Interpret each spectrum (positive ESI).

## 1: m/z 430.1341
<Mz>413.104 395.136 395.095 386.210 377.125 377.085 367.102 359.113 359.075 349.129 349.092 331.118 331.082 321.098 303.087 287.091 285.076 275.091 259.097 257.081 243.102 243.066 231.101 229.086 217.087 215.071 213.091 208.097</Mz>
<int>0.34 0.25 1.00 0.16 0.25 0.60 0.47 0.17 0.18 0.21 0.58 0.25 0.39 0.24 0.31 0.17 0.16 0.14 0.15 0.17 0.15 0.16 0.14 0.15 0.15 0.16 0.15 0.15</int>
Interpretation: Main product ions: 367.102 C17H19O9+, 349.092 C17H17O8+. Ion C18H24NO11+, likely [M+NH4]+ of C18H20O11; structure open. RT = 96 s

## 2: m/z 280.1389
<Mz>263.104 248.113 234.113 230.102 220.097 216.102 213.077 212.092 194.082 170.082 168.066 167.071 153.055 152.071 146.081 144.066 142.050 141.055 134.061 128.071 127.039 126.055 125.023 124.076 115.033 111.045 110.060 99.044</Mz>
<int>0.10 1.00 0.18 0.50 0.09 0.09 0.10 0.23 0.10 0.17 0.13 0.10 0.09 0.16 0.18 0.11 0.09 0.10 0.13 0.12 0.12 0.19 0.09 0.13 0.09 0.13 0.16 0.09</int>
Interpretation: Ion C11H22NO7+, likely [M+H]+ of C11H21NO7; structure open. Class: Organooxygen compounds. RT = 58 s

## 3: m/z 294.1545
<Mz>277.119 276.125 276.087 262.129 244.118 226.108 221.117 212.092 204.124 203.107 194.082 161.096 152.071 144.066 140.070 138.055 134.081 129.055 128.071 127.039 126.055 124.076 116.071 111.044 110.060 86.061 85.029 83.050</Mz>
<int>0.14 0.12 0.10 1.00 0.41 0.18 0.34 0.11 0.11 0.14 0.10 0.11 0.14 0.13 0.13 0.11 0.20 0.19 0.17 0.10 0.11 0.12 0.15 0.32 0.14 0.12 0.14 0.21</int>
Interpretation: Ion C12H24NO7+, likely [M+H]+ of C12H23NO7; structure open. RT = 59 s

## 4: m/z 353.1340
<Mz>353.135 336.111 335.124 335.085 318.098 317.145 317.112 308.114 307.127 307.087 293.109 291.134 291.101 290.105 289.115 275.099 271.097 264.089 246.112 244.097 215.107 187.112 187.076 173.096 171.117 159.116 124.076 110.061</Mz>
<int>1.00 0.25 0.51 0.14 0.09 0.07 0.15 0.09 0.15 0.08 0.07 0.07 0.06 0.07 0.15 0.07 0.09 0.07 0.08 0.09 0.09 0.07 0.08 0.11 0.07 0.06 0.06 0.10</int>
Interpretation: Tentative composition C16H21N2O7+. RT = 80 s

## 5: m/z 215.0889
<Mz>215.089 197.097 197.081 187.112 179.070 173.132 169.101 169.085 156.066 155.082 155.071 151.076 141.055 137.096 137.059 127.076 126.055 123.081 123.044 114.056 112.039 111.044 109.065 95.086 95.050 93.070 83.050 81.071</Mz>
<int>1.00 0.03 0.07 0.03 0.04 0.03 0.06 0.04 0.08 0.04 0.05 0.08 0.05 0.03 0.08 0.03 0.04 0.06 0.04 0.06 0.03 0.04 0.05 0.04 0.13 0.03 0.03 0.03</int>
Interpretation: Tentative composition C8H16NaO5+. RT = 75 s

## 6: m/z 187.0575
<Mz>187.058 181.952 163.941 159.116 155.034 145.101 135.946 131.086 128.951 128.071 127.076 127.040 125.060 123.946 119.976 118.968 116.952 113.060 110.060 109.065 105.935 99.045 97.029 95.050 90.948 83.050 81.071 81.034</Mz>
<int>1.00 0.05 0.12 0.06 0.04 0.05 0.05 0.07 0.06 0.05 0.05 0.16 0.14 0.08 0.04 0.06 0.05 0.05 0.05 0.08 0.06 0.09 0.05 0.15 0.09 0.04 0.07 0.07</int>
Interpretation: Tentative composition C6H12NaO5+. This scan alone may not settle the call. RT = 53 s

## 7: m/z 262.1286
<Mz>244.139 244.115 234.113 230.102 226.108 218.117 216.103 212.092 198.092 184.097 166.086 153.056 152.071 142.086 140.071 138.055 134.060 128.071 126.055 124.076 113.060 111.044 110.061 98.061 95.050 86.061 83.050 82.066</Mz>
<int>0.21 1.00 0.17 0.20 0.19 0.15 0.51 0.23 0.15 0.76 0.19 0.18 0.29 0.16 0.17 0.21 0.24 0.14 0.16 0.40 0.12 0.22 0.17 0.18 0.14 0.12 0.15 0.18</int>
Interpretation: Fragment formulas: 184.097 C9H14NO3+, 152.071 C8H10NO2+, 124.076 C7H10NO+. Ion formula C11H20NO6+; adduct and structure open. May be an in-source fragment. RT = 66 s

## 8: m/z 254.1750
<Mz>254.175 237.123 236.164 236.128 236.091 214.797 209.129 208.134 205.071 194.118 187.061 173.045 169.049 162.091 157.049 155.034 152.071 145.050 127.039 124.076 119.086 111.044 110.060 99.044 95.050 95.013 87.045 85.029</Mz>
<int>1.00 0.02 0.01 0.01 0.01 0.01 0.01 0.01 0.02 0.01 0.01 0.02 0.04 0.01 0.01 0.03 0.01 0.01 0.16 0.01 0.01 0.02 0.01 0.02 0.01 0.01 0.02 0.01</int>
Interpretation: Tentative composition C14H24NO3+. RT = 95 s

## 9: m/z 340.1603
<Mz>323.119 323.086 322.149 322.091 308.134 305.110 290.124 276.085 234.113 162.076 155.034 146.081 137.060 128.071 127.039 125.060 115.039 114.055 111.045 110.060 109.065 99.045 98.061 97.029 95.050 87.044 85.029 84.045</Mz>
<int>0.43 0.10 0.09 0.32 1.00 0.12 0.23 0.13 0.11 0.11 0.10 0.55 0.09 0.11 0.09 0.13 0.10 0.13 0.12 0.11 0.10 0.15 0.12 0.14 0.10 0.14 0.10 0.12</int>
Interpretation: Ion C13H26NO9+, likely [M+H]+ of C13H25NO9; structure open. RT = 52 s.
Ranked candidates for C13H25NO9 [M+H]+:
- Camiglibose, COC1OC(CN2CC(O)C(O)C(O)C2CO)C(O)C(O)C1O 0.12
- none of these 0.88

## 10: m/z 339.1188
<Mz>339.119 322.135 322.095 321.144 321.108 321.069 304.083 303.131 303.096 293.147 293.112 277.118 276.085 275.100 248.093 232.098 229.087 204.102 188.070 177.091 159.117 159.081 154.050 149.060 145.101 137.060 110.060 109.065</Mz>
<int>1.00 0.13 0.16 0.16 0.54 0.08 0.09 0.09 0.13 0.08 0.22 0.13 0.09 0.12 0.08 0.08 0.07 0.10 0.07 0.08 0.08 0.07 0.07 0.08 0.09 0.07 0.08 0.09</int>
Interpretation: Fragment formulas: 321.108 C15H17N2O6+, 304.083 C15H14NO6+, 204.102 C12H14NO2+, 109.065 C7H9O+. Ion C15H19N2O7+, likely [M+H]+ of C15H18N2O7; structure open. RT = 59 s

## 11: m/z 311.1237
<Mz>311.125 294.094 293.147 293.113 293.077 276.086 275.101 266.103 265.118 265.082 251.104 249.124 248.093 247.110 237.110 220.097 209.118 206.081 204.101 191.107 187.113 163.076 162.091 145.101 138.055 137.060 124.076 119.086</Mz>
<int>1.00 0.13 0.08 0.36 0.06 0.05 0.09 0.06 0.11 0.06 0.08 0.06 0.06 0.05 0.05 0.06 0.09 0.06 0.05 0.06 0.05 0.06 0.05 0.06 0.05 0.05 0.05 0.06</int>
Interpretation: Fragment formulas: 293.113 C14H17N2O5+, 251.104 C12H15N2O4+, 249.124 C13H17N2O3+, 209.118 C12H17O3+, 206.081 C11H12NO3+, 191.107 C12H15O2+. Ion C14H19N2O6+, likely [M+H]+ of C14H18N2O6; structure open. RT = 59 s

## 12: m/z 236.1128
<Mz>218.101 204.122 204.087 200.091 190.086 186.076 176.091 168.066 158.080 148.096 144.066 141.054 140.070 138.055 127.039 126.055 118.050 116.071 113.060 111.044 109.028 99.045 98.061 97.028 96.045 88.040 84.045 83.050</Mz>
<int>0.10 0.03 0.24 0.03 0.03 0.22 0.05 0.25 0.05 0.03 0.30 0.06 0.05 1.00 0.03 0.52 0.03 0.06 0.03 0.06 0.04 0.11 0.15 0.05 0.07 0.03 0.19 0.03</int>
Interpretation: Peaks explained: 144.066 C6H10NO3+, 138.055 C7H8NO2+, 126.055 C6H8NO2+. Likely Methyl 2-acetamido-2-deoxy-glucopyranoside, COC1OC(CO)C(O)C(O)C1NC(C)=O or a close isomer (C9H17NO6, [M+H]+). RT = 53 s

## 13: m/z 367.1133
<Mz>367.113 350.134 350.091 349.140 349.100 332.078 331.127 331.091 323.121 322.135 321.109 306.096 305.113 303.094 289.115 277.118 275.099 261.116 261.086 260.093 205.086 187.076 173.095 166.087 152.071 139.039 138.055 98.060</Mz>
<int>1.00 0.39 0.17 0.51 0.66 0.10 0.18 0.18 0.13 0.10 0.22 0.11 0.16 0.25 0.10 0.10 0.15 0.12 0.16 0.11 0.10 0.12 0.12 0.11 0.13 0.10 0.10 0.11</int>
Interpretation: Tentative composition C16H19N2O8+. This scan alone may not settle the call. RT = 64 s

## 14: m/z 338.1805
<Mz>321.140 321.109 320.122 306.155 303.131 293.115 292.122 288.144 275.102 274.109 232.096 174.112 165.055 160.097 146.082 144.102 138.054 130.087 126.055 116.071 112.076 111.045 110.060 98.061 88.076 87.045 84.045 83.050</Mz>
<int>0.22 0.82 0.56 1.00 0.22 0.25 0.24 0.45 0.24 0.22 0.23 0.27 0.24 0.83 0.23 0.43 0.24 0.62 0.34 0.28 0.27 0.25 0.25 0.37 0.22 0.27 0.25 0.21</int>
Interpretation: Ion C14H28NO8+, likely [M+H]+ of C14H27NO8; structure open. RT = 60 s

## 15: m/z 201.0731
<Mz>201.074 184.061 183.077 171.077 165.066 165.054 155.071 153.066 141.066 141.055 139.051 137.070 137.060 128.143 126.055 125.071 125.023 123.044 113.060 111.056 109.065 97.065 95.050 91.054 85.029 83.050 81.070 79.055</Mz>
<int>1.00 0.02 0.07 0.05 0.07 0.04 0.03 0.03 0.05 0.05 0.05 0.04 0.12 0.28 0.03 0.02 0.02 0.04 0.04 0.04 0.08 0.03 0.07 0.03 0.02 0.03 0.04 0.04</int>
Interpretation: Tentative composition C7H14NaO5+. This scan alone may not settle the call. RT = 52 s

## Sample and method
Source given for the study: environmental samples
Acquired on: Q Exactive
Preparation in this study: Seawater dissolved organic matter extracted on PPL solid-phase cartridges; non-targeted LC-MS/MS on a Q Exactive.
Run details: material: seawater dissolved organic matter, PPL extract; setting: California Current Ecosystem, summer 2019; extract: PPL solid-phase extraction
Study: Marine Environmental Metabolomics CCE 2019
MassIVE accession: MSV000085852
